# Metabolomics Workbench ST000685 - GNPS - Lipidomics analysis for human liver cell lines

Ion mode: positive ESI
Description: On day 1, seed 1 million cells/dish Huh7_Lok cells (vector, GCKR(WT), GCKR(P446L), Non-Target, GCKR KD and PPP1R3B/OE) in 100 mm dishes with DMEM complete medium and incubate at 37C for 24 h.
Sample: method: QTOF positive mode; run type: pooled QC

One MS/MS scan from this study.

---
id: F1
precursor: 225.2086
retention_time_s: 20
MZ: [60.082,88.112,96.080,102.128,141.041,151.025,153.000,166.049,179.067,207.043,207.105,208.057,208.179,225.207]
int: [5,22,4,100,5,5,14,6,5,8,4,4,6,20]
assignment: [null,"C5H14N+ (C7H11N3 lost)",null,"C6H16N+ (C6H9N3 lost)",null,null,null,null,null,null,null,null,"C12H22N3+ (NH3 lost)","C12H25N4+ precursor"]
Interpretation: Ion formula probably C12H25N4+. The call may need more than this one scan.
Possible structures for C12H24N4 [M+H]+ (probability): CC1CC2NC(C)NC3NC(C)CC(N1)C23: 8%; 5,12-dimethyl-1,4,8,11-tetrazacyclotetradeca-4,11-diene, CC1=NCCNCCC(C)=NCCNCC1: 6%; not listed: 86%
